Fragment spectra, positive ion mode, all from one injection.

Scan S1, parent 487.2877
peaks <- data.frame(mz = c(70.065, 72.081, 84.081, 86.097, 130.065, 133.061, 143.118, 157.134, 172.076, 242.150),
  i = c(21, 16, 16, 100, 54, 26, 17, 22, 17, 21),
  label = c("C4H8N+", "C4H10N+", "C5H10N+", "C5H12N+", "C9H8N+", "C4H9N2O3+", "C7H15N2O+", "C8H17N2O+", "C11H10NO+", "C11H20N3O3+"))
Identity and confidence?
C21H39N6O7+; most likely C21H38N6O7 as [M+H]+. No structure assigned. tR 1.9 min.

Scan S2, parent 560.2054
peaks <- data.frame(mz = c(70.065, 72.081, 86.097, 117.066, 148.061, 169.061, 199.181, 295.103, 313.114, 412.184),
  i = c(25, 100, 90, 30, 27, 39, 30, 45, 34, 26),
  label = c("C4H8N+", "C4H10N+", "C5H12N+", "C4H9N2O2+", "C5H10NO4+", "C7H9N2O3+", "C11H23N2O+", NA, NA, NA))
What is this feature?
Tentative composition C25H35N3NaO8S+. This ion alone may not settle the call. tR 1.9 min.

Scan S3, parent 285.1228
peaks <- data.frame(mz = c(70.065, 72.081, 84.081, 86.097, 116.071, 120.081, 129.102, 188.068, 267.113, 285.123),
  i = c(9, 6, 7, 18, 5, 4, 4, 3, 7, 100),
  label = c("C4H8N+", "C4H10N+", "C5H10N+", NA, "C5H10NO2+", "C8H10N+", NA, NA, "C16H15N2O2+ (H2O lost)", "precursor"))
What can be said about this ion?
The ion is C16H17N2O3+. A better scan would help confirm this. tR 1.9 min.

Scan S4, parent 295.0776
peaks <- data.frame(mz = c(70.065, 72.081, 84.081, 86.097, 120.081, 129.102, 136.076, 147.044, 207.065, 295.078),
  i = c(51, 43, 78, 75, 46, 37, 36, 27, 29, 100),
  label = c("C4H8N+", "C4H10N+", "C5H10N+", "C5H12N+", "C8H10N+", "C6H13N2O+", "C8H10NO+", "C9H7O2+", NA, "precursor"))
Best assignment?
C10H19N2O4S2+; most likely C10H18N2O4S2 as [M+H]+. No structure assigned. A better scan would help confirm this. tR 1.9 min.
Possible structures for C10H18N2O4S2 [M+H]+ (probability): CCC(C)C1=NC(C(=O)NCCS(=O)(=O)O)CS1: 0.34 | other: 0.66

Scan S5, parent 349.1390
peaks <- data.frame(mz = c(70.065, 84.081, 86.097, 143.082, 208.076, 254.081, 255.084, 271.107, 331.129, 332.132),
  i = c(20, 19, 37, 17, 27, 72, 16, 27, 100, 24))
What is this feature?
Losses from the precursor: H2O to 331.129. Tentative formulas, best first: C17H21N2O6+ (score 0.90, explains 90%). If right, neutral C17H20N2O6, [M+H]+. Under C17H21N2O6+: fragments: 331.129 C17H19N2O5+, 271.107 C15H15N2O3+, 254.081 C15H12NO3+, 208.076 C14H10NO+, 143.082 C6H11N2O2+, 86.097 C5H12N+, 84.081 C5H10N+, 70.065 C4H8N+. tR 2.0 min.

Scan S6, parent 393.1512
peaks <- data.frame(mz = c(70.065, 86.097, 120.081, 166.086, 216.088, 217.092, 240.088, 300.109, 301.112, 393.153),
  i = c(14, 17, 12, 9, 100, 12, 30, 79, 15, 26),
  label = c("C4H8N+", "C5H12N+", "C8H10N+", "C9H12NO2+", "C10H10N5O+", NA, "C12H10N5O+", "C14H14N5O3+ (C2H7NO3 lost)", NA, "precursor"))
What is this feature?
Tentatively COC(=O)NC(C(=O)OC)C(O)Cc1c(C)nc2n(C)c3nc[nH]c3c(=O)n12 (C16H20N6O6, [M+H]+). Class: Carboxylic acids and derivatives. tR 2.0 min.
Possible structures for C16H20N6O6 [M+H]+ (probability): COC(=O)NC(C(=O)OC)C(O)Cc1c(C)nc2n(C)c3nc[nH]c3c(=O)n12: 0.64 | COC(=O)NC(CC(O)c1c(C)nc2n(C)c3nc[nH]c3c(=O)n12)C(=O)OC (in silico): 0.03 | other: 0.33

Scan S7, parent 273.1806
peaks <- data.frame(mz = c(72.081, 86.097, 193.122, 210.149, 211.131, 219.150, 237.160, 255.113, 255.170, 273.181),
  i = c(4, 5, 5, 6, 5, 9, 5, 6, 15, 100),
  label = c("C4H10N+", "C5H12N+", "C12H17O2+ (CH8N2O2 lost)", "C12H20NO2+ (CH5NO2 lost)", NA, "C13H19N2O+ (3 H2O lost)", "C13H21N2O2+ (2 H2O lost)", NA, "C13H23N2O3+ (H2O lost)", "precursor"))
Annotation?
Tentative composition C13H25N2O4+. A better scan would help confirm this. tR 2.0 min.

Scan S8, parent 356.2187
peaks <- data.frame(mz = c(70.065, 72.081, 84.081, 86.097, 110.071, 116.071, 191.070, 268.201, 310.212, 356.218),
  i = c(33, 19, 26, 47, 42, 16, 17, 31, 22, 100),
  label = c("C4H8N+", "C4H10N+", "C5H10N+", "C5H12N+", "C5H8N3+", "C5H10NO2+", "C11H11O3+", "C14H26N3O2+ (C3H4O3 lost)", "C16H28N3O3+ (CH2O2 lost)", "precursor"))
Identity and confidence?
Tentative composition C17H30N3O5+. tR 2.0 min.

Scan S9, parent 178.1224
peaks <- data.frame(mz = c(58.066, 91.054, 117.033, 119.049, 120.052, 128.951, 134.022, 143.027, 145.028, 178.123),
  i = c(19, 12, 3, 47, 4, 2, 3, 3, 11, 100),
  label = c("C3H8N+", "C7H7+ (C4H9NO lost)", NA, "C8H7O+ (C3H9N lost)", NA, NA, NA, NA, NA, "precursor"))
Annotation?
The ion is C11H16NO+. A better scan would help confirm this. tR 2.0 min.
Possible structures for C11H16NO [M]+ (probability): (3-formylphenyl)methyl-trimethylazanium, C[N+](C)(C)Cc1cccc(C=O)c1: 0.07 | (2-formylphenyl)methyl-trimethylazanium, C[N+](C)(C)Cc1ccccc1C=O: 0.04 | other: 0.89

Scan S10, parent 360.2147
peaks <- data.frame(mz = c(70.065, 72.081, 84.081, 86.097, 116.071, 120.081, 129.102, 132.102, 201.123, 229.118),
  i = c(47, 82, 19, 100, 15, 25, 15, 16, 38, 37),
  label = c("C4H8N+", "C4H10N+", "C5H10N+", "C5H12N+", "C5H10NO2+", "C8H10N+", "C6H13N2O+", "C6H14NO2+", "C9H17N2O3+", "C10H17N2O4+"))
Which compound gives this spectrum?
Tentative composition C16H30N3O6+. A better scan would help confirm this. tR 2.0 min.
Possible structures for C16H29N3O6 [M+H]+ (probability): Glu-Ile-Val, CCC(C)C(NC(=O)C(N)CCC(=O)O)C(=O)NC(C(=O)O)C(C)C: 0.19 | Glu-Leu-Val, CC(C)CC(NC(=O)C(N)CCC(=O)O)C(=O)NC(C(=O)O)C(C)C: 0.05 | other: 0.76

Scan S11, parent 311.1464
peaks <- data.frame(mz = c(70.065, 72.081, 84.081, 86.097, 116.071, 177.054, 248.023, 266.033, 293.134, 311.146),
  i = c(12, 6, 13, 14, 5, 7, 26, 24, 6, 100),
  label = c("C4H8N+", "C4H10N+", "C5H10N+", "C5H12N+", "C5H10NO2+", NA, NA, NA, NA, "precursor"))
Identity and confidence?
Tentative composition C12H19N6O4+. This spectrum alone may not be enough to confirm it. tR 2.0 min.
Possible structures for C6H9N3O2 [2M+H]+ (probability): histidine, NC(Cc1c[nH]cn1)C(=O)O: 0.30 | other: 0.70

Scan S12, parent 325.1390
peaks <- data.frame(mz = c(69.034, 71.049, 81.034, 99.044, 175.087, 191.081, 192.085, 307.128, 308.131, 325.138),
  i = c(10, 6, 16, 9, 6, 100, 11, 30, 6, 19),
  label = c("C4H5O+", "C4H7O+", "C5H5O+", "C5H7O2+", "C10H11N2O+", "C10H11N2O2+ from *n1c(=O)c(=O)[nH]c2cc(C)c(C)cc21", NA, "C15H19N2O5+ (H2O lost)", NA, "precursor"))
What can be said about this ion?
Likely Quinoxalinedione + 2Methyl +, Cc1cc2[nH]c(=O)c(=O)n(CC(O)C(O)C(O)CO)c2cc1C (C15H20N2O6, [M+H]+). Class: Diazanaphthalenes. tR 2.0 min.
Possible structures for C15H20N2O6 [M+H]+ (probability): Quinoxalinedione + 2Methyl +, Cc1cc2[nH]c(=O)c(=O)n(CC(O)C(O)C(O)CO)c2cc1C: 0.83 | other: 0.17

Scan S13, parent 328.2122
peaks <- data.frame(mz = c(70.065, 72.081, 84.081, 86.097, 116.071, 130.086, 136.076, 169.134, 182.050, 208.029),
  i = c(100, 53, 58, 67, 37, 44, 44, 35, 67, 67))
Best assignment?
Low-mass fragments fit 169.134 C9H17N2O+, 136.076 C8H10NO+, 130.086 C6H12NO2+, 116.071 C5H10NO2+, 86.097 C5H12N+, 84.081 C5H10N+, 72.081 C4H10N+, 70.065 C4H8N+. Commonly read as 136.076 (tyrosine immonium), 86.097 (leucine or isoleucine immonium), 84.081 (lysine or pipecolate immonium), though other structures fit. tR 2.0 min.

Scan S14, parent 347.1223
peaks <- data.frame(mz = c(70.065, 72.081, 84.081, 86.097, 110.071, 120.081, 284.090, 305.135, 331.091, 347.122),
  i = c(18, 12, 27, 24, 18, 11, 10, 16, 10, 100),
  label = c("C4H8N+", "C4H10N+", "C5H10N+", "C5H12N+", NA, "C8H10N+", "C14H15NNaO4+ (CH5NO2 lost)", NA, "C14H16N2NaO6+ (CH4 lost)", "precursor"))
Identity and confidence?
Likely Quinoxalinedione + 2Methyl +, Cc1cc2[nH]c(=O)c(=O)n(CC(O)C(O)C(O)CO)c2cc1C (C15H20N2O6, [M+Na]+). Class: Diazanaphthalenes. This ion alone may not settle the call. tR 2.0 min.

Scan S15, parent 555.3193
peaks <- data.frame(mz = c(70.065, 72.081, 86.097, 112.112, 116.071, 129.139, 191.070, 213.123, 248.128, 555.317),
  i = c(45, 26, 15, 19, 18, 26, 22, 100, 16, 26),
  label = c("C4H8N+", "C4H10N+", "C5H12N+", "C7H14N+", "C5H10NO2+", "C7H17N2+", "C11H11O3+", "C10H17N2O3+", "C14H18NO3+", "precursor"))
Annotation?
Tentative composition C30H43N4O6+. tR 2.0 min.
Possible structures for C30H42N4O6 [M+H]+ (probability): COc1ccc(C=CC(=O)N(CCCN)CCCCN(CCCN)C(=O)C=Cc2ccc(O)c(O)c2)cc1OC (in silico): 0.07 | COc1ccc(C=CC(=O)NCCCNCCCCNCCCNC(=O)C=Cc2ccc(O)c(O)c2)cc1OC (in silico): 0.03 | other: 0.90

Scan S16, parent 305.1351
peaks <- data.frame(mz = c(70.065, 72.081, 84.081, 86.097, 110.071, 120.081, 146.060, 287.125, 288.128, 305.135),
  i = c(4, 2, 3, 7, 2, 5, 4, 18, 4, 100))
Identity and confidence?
Losses from the precursor: H2O to 287.125. Tentative formulas, best first: C13H17N6O3+ (score 0.82, explains 83%); C12H21N2O7+ (score 0.17, explains 76%). If right, neutral C13H16N6O3, [M+H]+. Under C13H17N6O3+: fragment formulas: 287.125 C13H15N6O2+, 146.060 C9H8NO+, 120.081 C8H10N+, 110.071 C5H8N3+, 86.097 C5H12N+, 84.081 C5H10N+, 72.081 C4H10N+, 70.065 C4H8N+. tR 2.0 min.

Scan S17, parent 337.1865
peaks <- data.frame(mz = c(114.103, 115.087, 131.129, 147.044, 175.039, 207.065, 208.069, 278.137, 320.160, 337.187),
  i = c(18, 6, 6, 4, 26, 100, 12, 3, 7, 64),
  label = c("C5H12N3+", "C5H11N2O+", "C5H15N4+", "C9H7O2+", "C10H7O3+", "C11H11O4+", NA, NA, "C16H22N3O4+ (NH3 lost)", "precursor"))
What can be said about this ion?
Tentatively Sinapoylagmatine, COc1cc(C=CC(=O)NCCCCN=C(N)N)cc(OC)c1O (C16H24N4O4, [M+H]+). Class: Cinnamic acids and derivatives. tR 2.0 min.
Possible structures for C16H24N4O4 [M+H]+ (probability): Sinapoylagmatine, COc1cc(C=CC(=O)NCCCCN=C(N)N)cc(OC)c1O: 0.64 | other: 0.36

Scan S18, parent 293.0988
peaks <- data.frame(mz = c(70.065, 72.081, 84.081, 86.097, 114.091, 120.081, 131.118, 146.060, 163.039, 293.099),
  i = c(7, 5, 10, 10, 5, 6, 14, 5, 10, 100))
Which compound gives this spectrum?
Low-mass fragments fit 131.118 C6H15N2O+, 86.097 C5H12N+, 84.081 C5H10N+, 72.081 C4H10N+, 70.065 C4H8N+. Commonly read as 86.097 (leucine or isoleucine immonium), 84.081 (lysine or pipecolate immonium), 70.065 (proline immonium), though other structures fit. tR 2.0 min.

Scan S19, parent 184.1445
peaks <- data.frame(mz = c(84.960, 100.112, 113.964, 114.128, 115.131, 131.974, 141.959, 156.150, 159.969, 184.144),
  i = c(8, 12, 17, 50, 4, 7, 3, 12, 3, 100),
  label = c(NA, "C6H14N+ (C3H4N2O lost)", NA, "C7H16N+ (C2H2N2O lost)", NA, NA, NA, "C8H18N3+ (CO lost)", NA, "precursor"))
Annotation?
Tentative composition C9H18N3O+. tR 2.0 min.
Possible structures for C9H17N3O [M+H]+ (probability): CCCCCC1C(=O)N=C(N)N1C (in silico): 0.12 | other: 0.88

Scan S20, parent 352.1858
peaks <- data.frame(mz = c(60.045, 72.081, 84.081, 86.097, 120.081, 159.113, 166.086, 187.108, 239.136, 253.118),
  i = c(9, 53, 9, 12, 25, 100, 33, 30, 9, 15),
  label = c("C2H6NO+", "C4H10N+", "C5H10N+", "C5H12N+", "C8H10N+", "C7H15N2O2+", "C9H12NO2+", "C8H15N2O3+", NA, "C12H17N2O4+ (C5H9NO lost)"))
What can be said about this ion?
[M+H]+ of C17H25N3O5; a weak lead is Val-Ser-Phe, CC(C)C(N)C(=O)NC(CO)C(=O)NC(Cc1ccccc1)C(=O)O or something close to it. tR 2.1 min.
Possible structures for C17H25N3O5 [M+H]+ (probability): Val-Ser-Phe, CC(C)C(N)C(=O)NC(CO)C(=O)NC(Cc1ccccc1)C(=O)O: 0.69 | Ser-Val-Phe, CC(C)C(NC(=O)C(N)CO)C(=O)NC(Cc1ccccc1)C(=O)O: 0.04 | other: 0.27

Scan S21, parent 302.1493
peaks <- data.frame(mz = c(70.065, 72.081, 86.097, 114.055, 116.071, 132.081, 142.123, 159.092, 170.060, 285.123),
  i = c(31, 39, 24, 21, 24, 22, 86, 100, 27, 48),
  label = c("C4H8N+", "C4H10N+", "C5H12N+", "C5H8NO2+", "C5H10NO2+", "C9H10N+", "C8H16NO+", "C10H11N2+", "C11H8NO+", "C16H17N2O3+ (NH3 lost)"))
Identity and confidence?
[M+H]+ of C16H19N3O3; probably trp-pro, NC(Cc1c[nH]c2ccccc12)C(=O)N1CCCC1C(=O)O or a near isomer. Class: Carboxylic acids and derivatives. tR 2.1 min.
Possible structures for C16H19N3O3 [M+H]+ (probability): trp-pro, NC(Cc1c[nH]c2ccccc12)C(=O)N1CCCC1C(=O)O: 0.86 | other: 0.14

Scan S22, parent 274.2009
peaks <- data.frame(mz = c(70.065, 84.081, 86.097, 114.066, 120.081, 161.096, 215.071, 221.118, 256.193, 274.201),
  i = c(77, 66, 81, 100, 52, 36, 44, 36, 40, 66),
  label = c("C4H8N+", "C5H10N+", "C5H12N+", NA, "C8H10N+", "C11H13O+", NA, NA, NA, "precursor"))
What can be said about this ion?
C14H28NO4+; most likely C14H27NO4 as [M+H]+. No structure assigned. tR 2.1 min.

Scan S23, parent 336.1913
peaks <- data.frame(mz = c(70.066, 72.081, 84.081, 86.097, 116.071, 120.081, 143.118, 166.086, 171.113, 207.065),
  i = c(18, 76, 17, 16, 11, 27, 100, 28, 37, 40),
  label = c("C4H8N+", "C4H10N+", "C5H10N+", "C5H12N+", "C5H10NO2+", "C8H10N+", "C7H15N2O+", "C9H12NO2+", "C8H15N2O2+", "C11H11O4+"))
Annotation?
[M+H]+ of C17H25N3O4; a weak lead is Ala-Val-Phe, CC(N)C(=O)NC(C(=O)NC(Cc1ccccc1)C(=O)O)C(C)C or something close to it. tR 2.1 min.
Possible structures for C17H25N3O4 [M+H]+ (probability): Ala-Val-Phe, CC(N)C(=O)NC(C(=O)NC(Cc1ccccc1)C(=O)O)C(C)C: 0.25 | Val-Ala-Phe, CC(NC(=O)C(N)C(C)C)C(=O)NC(Cc1ccccc1)C(=O)O: 0.07 | other: 0.68

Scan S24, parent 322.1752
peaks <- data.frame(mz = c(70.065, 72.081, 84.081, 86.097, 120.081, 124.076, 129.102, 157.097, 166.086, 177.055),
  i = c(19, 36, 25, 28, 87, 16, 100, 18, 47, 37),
  label = c("C4H8N+", "C4H10N+", "C5H10N+", "C5H12N+", "C8H10N+", "C7H10NO+", "C6H13N2O+", "C7H13N2O2+", "C9H12NO2+", "C10H9O3+"))
Identity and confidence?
[M+H]+ of C16H23N3O4; a weak lead is Val-Gly-Phe, CC(C)C(N)C(=O)NCC(=O)NC(Cc1ccccc1)C(=O)O or something close to it. Class: Polypeptides. tR 2.1 min.
Possible structures for C16H23N3O4 [M+H]+ (probability): Val-Gly-Phe, CC(C)C(N)C(=O)NCC(=O)NC(Cc1ccccc1)C(=O)O: 0.63 | other: 0.37

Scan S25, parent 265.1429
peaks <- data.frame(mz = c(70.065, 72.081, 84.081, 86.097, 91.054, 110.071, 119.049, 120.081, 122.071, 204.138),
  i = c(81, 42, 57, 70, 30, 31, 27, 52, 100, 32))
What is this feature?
Low-mass fragments fit 120.081 C8H10N+, 110.071 C5H8N3+, 91.054 C7H7+, 86.097 C5H12N+, 84.081 C5H10N+, 72.081 C4H10N+, 70.065 C4H8N+. Commonly read as 120.081 (phenylalanine immonium), 110.071 (histidine immonium), 91.054 (benzyl or tropylium), though other structures fit. tR 2.1 min.

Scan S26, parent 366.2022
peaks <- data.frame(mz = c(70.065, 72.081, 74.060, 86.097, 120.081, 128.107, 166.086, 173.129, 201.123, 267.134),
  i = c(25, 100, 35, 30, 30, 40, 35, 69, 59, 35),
  label = c("C4H8N+", "C4H10N+", "C3H8NO+", "C5H12N+", "C8H10N+", "C7H14NO+", "C9H12NO2+", "C8H17N2O2+", "C9H17N2O3+", "C13H19N2O4+ (C5H9NO lost)"))
What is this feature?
[M+H]+ of C18H27N3O5; a weak lead is Thr-Val-Phe, CC(C)C(NC(=O)C(N)C(C)O)C(=O)NC(Cc1ccccc1)C(=O)O or something close to it. Class: Polypeptides. tR 2.1 min.
Possible structures for C18H27N3O5 [M+H]+ (probability): Val-Thr-Phe, CC(C)C(N)C(=O)NC(C(=O)NC(Cc1ccccc1)C(=O)O)C(C)O: 0.26 | Thr-Val-Phe, CC(C)C(NC(=O)C(N)C(C)O)C(=O)NC(Cc1ccccc1)C(=O)O: 0.08 | other: 0.66

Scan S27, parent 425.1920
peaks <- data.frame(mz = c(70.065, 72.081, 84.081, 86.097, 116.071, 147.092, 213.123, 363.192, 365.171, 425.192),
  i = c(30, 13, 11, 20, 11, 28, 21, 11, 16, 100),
  label = c("C4H8N+", "C4H10N+", "C5H10N+", "C5H12N+", "C5H10NO2+", "C9H11N2+", "C10H17N2O3+", "C19H27N2O5+ (CH2O3 lost)", "C18H25N2O6+ (C2H4O2 lost)", "precursor"))
Annotation?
Tentative composition C20H29N2O8+. A better scan would help confirm this. tR 2.1 min.
Possible structures for C20H28N2O8 [M+H]+ (probability): O=C(CNC(Cc1ccccc1)C(=O)N1CCCC1C(=O)O)C(O)C(O)C(O)CO (in silico): 0.07 | O=C(O)C1CCCN1C(=O)C(Cc1ccccc1)NCC1(O)OC(CO)C(O)C1O (in silico): 0.03 | other: 0.90

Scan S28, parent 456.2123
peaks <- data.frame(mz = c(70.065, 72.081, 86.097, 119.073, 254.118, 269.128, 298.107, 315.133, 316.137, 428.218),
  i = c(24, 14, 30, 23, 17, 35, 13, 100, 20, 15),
  label = c("C4H8N+", "C4H10N+", "C5H12N+", "C8H9N+•", "C16H16NO2+", "C16H17N2O2+", "C17H16NO4+", "C17H19N2O4+", NA, "C23H30N3O5+ (CO lost)"))
Identity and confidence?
[M+H]+ of C24H29N3O6; a weak lead is Renieramide, CC(C)CC1NC(=O)C(N)Cc2ccc(O)c(c2)Oc2ccc(cc2)CC(C(=O)O)NC1=O or something close to it. Class: Carboxylic acids and derivatives. tR 2.1 min.
Possible structures for C24H29N3O6 [M+H]+ (probability): Renieramide, CC(C)CC1NC(=O)C(N)Cc2ccc(O)c(c2)Oc2ccc(cc2)CC(C(=O)O)NC1=O: 0.41 | CCC(C)C1NC(=O)C(N)Cc2ccc(O)c(c2)Oc2ccc(cc2)CC(C(=O)O)NC1=O (in silico): 0.03 | other: 0.56

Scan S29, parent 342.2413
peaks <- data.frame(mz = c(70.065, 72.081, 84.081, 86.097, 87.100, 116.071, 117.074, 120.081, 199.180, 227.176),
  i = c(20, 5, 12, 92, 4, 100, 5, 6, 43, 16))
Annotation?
Low-mass fragments fit 120.081 C8H10N+, 116.071 C5H10NO2+, 86.097 C5H12N+, 84.081 C5H10N+, 72.081 C4H10N+, 70.065 C4H8N+. Commonly read as 86.097 (leucine or isoleucine immonium), 70.065 (proline immonium), though other structures fit. tR 2.1 min.

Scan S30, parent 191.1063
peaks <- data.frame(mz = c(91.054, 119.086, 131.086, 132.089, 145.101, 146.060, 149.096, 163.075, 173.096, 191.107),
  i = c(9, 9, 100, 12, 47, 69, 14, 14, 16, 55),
  label = c("C7H7+", "C9H11+ (C3H4O2 lost)", "C10H11+ (C2H4O2 lost)", NA, "C11H13+ (CH2O2 lost)", NA, "C10H13O+ (C2H2O lost)", "C10H11O2+ (C2H4 lost)", "C12H13O+ (H2O lost)", "precursor"))
Which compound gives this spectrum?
The ion is C12H15O2+. A better scan would help confirm this. tR 2.1 min.

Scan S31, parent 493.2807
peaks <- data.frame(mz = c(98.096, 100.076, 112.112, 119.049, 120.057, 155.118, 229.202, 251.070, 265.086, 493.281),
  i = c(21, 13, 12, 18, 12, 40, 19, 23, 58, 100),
  label = c("C6H12N+", "C5H10NO+", "C7H14N+", "C8H7O+", "C8H8O+•", "C8H15N2O+", "C11H25N4O+", "C16H11O3+", "C17H13O3+", "precursor"))
What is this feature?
[M+H]+ of C28H36N4O4; a weak lead is O=C1C2c3cc(ccc3OC2c2ccc(O)cc2)C2CC(O)=NCCCN1CCCCNCCCN2 or something close to it. Class: 2-arylbenzofuran flavonoids. tR 2.1 min.
Possible structures for C28H36N4O4 [M+H]+ (probability): O=C1C2c3cc(ccc3OC2c2ccc(O)cc2)C2CC(O)=NCCCN1CCCCNCCCN2: 0.35 | O=C1CC2NCCCNCCCCN(CCCN1)C(=O)C=Cc1ccc(O)c(c1)Oc1ccc2cc1: 0.12 | O=C1CC2NCCCNCCCCN(CCCN1)C(=O)C1c3c(cccc32)OC1c1ccc(O)cc1: 0.11 | O=C1CC2NCCCCNCCCN(CCCN1)C(=O)C1c3cc2ccc3OC1c1ccc(O)cc1: 0.06 | other: 0.36

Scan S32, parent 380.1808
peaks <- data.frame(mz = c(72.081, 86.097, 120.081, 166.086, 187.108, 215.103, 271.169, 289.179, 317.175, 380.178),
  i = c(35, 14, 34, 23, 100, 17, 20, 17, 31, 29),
  label = c("C4H10N+", "C5H12N+", "C8H10N+", "C9H12NO2+", "C8H15N2O3+", "C9H15N2O4+", "C16H21N3O+•", "C16H23N3O2+•", "C17H23N3O3+•", "precursor"))
Best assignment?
[M+H]+ of C18H25N3O6; probably Asp-Val-Phe, CC(C)C(NC(=O)C(N)CC(=O)O)C(=O)NC(Cc1ccccc1)C(=O)O or a near isomer. tR 2.1 min.
Possible structures for C18H25N3O6 [M+H]+ (probability): Asp-Val-Phe, CC(C)C(NC(=O)C(N)CC(=O)O)C(=O)NC(Cc1ccccc1)C(=O)O: 0.72 | other: 0.28

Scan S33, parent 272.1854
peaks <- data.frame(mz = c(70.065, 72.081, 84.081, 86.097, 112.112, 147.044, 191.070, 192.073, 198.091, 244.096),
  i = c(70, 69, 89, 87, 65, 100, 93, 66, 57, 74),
  label = c("C4H8N+", "C4H10N+", "C5H10N+", "C5H12N+", "C7H14N+", "C9H7O2+", NA, NA, NA, NA))
Identity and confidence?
Tentative composition C14H26NO4+. A better scan would help confirm this. tR 2.1 min.

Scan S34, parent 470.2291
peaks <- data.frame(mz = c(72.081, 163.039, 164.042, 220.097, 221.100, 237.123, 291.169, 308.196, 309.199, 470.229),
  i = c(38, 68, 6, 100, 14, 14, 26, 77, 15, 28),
  label = c("C4H10N+", "C9H7O3+", NA, "C12H14NO3+", NA, "C12H17N2O3+", "C16H23N2O3+", "C16H26N3O3+", NA, "precursor"))
What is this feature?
[M+H]+ of C25H31N3O6; a weak lead is NCCCN(CCCCNC(=O)C=Cc1ccc(O)c(O)c1)C(=O)C=Cc1ccc(O)c(O)c1 or something close to it. tR 2.1 min.
Possible structures for C25H31N3O6 [M+H]+ (probability): Di-caffeoyl-spermidine, O=C(C=Cc1ccc(O)c(O)c1)NCCCCNCCCNC(=O)C=Cc1ccc(O)c(O)c1: 0.30 | NCCCCN(CCCNC(=O)C=Cc1ccc(O)c(O)c1)C(=O)C=Cc1ccc(O)c(O)c1: 0.11 | NCCCN(CCCCNC(=O)C=Cc1ccc(O)c(O)c1)C(=O)C=Cc1ccc(O)c(O)c1: 0.06 | other: 0.53

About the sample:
Organism: Mus musculus
Instrument: Q Exactive
Preparation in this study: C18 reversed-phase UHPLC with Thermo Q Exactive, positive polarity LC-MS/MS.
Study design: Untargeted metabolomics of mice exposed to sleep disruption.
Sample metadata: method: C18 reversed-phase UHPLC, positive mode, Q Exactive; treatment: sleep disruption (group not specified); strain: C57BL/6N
Dataset: ONR MouseStudy
